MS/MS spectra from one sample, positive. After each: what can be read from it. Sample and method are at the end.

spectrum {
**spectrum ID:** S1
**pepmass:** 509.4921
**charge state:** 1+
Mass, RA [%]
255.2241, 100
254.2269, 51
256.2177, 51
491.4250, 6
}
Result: Best ion formula, uncertain: C32H63N2O2+. What was isolated is the M+2 isotope of that ion. RT 19.7 min.

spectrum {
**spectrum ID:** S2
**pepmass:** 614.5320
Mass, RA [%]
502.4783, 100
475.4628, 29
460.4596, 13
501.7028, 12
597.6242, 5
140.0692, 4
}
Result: Best ion formula, uncertain: C36H72NO6+. This scan alone may not settle the call. RT 19.7 min.

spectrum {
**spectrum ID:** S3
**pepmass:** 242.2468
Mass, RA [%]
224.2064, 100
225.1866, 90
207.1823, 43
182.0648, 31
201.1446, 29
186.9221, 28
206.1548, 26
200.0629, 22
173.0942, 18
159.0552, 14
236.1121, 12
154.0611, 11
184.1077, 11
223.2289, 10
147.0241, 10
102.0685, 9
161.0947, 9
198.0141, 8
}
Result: Best ion formula, uncertain: C15H32NO+. This scan alone may not settle the call. Some main peaks are unassigned, so the spectrum may be mixed. RT 19.8 min.

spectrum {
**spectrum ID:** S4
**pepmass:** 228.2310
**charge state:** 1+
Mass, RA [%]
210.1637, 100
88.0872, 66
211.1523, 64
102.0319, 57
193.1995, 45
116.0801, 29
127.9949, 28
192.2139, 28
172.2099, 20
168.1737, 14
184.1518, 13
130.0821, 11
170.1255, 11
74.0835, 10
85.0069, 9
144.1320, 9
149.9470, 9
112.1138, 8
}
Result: Best ion formula, uncertain: C14H30NO+. This scan alone may not settle the call. Some main peaks are unassigned, so the spectrum may be mixed. RT 19.9 min.

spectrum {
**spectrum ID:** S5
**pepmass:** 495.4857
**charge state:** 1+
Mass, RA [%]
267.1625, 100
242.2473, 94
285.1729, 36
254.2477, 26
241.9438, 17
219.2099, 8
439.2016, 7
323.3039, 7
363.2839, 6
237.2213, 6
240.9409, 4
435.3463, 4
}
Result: Best ion formula, uncertain: C31H63N2O2+. This scan alone may not settle the call. RT 20.0 min.

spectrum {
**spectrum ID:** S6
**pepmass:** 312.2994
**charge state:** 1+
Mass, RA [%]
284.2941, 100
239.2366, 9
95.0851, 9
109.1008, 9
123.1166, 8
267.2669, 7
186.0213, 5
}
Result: Fragments with one fitting formula: 123.1166 C9H15+, 109.1008 C8H13+, 95.0851 C7H11+. Ranked ion formulas (unconfirmed): C18H38N3O+, score 0.48. RT 20.0 min.

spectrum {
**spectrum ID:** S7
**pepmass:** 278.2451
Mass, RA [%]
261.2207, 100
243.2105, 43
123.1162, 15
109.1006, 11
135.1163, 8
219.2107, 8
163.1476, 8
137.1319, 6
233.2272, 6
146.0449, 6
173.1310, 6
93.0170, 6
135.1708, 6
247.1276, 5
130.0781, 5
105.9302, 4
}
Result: Losses from the precursor: NH3 to 261.2207. RT 20.1 min.

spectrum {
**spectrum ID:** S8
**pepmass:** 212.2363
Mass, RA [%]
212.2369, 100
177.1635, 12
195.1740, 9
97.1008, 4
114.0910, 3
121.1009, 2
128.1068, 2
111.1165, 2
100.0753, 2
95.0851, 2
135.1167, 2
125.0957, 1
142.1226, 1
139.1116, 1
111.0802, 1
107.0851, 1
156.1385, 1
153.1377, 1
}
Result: Fragments with one fitting formula: 111.1165 C8H15+, 97.1008 C7H13+. RT 20.2 min.

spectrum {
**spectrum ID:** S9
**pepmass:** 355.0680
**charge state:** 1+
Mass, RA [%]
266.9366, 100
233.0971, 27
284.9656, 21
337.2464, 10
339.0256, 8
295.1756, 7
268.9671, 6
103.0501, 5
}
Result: Likely siloxane background ion. This scan alone may not settle the call. (p = 0.93). RT 20.3 min.

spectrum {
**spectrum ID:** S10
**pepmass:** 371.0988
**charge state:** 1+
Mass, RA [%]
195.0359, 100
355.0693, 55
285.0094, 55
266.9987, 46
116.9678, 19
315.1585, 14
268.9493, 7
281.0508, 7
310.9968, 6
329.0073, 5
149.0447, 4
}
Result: Likely siloxane background ion. (p = 0.95). RT 20.3 min.

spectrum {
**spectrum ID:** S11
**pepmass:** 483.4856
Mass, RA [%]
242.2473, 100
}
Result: Best ion formula, uncertain: C30H63N2O2+. (p = 0.73). RT 20.5 min.
Peak assignments: 242.2473: C15H32NO+

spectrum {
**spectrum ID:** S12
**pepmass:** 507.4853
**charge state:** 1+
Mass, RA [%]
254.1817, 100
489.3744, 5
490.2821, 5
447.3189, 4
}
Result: Best ion formula, uncertain: C32H63N2O2+. This scan alone may not settle the call. RT 20.6 min.

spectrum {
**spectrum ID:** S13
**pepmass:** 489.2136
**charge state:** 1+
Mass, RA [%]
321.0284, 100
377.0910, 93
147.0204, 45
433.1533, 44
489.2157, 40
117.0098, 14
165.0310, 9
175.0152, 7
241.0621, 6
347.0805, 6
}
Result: Losses from the precursor: C4H8 to 433.1533. Ranked ion formulas (unconfirmed): C23H39O7P2+, score 0.35; C28H35NaO4P+, score 0.10. RT 20.6 min.

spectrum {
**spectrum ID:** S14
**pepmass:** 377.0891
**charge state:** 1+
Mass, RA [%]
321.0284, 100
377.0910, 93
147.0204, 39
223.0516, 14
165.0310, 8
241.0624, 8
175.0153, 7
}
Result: Likely metal adduct ion. (p = 0.66). RT 20.6 min.

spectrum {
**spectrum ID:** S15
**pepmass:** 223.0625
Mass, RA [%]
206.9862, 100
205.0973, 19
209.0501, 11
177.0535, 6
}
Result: Likely siloxane background ion. This scan alone may not settle the call. (p = 0.93). RT 20.8 min.

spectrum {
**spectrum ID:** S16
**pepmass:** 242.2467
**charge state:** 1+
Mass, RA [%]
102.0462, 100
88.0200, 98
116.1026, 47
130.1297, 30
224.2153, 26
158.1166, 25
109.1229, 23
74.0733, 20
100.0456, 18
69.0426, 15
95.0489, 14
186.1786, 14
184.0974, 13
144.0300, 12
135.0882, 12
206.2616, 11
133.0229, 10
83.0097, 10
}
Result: Best ion formula, uncertain: C15H32NO+. Some main peaks are unassigned, so the spectrum may be mixed. RT 20.8 min.

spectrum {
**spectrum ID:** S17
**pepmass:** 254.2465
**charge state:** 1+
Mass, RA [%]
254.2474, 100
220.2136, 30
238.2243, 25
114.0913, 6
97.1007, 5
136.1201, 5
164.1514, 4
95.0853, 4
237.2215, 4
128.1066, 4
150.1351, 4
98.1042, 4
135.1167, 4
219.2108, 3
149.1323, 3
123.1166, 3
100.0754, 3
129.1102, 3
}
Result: Best ion formula, uncertain: C16H32NO+. This ion alone may not settle the call. RT 20.9 min.

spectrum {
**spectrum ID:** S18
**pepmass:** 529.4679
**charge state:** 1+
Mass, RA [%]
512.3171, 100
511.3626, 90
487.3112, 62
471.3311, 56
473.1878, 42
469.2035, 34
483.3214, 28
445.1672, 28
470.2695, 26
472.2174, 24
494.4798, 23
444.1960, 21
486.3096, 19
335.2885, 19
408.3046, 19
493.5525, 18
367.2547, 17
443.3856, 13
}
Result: The ion is C32H62N2NaO2+. This ion alone may not settle the call. Some main peaks are unassigned, so the spectrum may be mixed. RT 21.0 min.

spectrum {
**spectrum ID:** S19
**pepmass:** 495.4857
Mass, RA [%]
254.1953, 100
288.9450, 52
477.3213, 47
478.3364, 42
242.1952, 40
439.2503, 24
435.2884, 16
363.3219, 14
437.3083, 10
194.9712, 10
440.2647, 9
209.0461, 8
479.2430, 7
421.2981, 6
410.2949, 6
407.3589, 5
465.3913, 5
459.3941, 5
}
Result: Best ion formula, uncertain: C31H63N2O2+. This scan alone may not settle the call. Some main peaks are unassigned, so the spectrum may be mixed. RT 21.1 min.

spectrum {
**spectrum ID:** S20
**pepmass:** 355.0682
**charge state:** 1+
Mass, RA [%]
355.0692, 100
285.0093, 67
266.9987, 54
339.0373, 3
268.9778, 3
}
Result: Likely siloxane background ion. (p = 0.95). RT 21.3 min.

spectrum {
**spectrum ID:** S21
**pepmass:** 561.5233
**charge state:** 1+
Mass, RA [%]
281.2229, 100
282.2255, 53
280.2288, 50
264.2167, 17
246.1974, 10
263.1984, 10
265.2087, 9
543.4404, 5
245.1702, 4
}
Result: Best ion formula, uncertain: C36H67N2O2+. What was isolated is the M+2 isotope of that ion. RT 21.3 min.

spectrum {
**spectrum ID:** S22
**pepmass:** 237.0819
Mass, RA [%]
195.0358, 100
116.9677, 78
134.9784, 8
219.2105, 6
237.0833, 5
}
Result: Reads as calcium adduct ion (CaC8H21O3S+). (p = 0.93). RT 21.4 min.

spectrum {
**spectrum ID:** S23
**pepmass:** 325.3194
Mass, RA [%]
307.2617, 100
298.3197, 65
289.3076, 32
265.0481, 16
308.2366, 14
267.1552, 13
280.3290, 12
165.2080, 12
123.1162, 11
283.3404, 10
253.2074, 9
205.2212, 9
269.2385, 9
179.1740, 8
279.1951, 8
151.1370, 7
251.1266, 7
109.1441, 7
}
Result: Best ion formula, uncertain: C20H41N2O+. This scan alone may not settle the call. Some main peaks are unassigned, so the spectrum may be mixed. RT 21.5 min.

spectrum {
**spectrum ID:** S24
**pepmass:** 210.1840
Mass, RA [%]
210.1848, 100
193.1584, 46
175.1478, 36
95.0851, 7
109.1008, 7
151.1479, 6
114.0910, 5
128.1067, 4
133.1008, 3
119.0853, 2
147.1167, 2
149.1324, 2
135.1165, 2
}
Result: Tentatively the lipid FA 13:2 amide (C13H23NO, [M+H]+). (p = 0.68). RT 21.5 min.
Peak assignments: 95.0851: C7H11+ (C6H13NO lost) | 109.1008: C8H13+ (C5H11NO lost) | 114.0910: C6H12NO+ (C7H12 lost) | 128.1067: C7H14NO+ (C6H10 lost) | 133.1008: C10H13+ (C3H11NO lost) | 135.1165: C10H15+ (C3H9NO lost) | 147.1167: C11H15+ (C2H9NO lost) | 149.1324: C11H17+ (C2H7NO lost) | 151.1479: C11H19+ (C2H5NO lost) | 175.1478: C13H19+ (H2O + NH3 lost) | 193.1584: C13H21O+ (NH3 lost) | 210.1848: C13H24NO+ precursor

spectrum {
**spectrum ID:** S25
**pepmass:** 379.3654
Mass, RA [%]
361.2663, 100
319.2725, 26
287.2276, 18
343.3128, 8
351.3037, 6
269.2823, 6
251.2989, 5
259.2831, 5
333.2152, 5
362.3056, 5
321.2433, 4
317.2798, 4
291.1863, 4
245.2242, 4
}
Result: Best ion formula, uncertain: C24H47N2O+. This scan alone may not settle the call. Some main peaks are unassigned, so the spectrum may be mixed. RT 21.6 min.

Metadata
Organism or sample type: Homo sapiens
Acquired on: LTQ Orbitrap Velos
Preparation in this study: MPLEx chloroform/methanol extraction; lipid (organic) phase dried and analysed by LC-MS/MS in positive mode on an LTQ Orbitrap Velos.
Sample metadata: method: lipidomics, positive mode; time: 12 hours; treatment: MERS-CoV expressing RFP infection; material: Calu-3 2B4 cells
Study: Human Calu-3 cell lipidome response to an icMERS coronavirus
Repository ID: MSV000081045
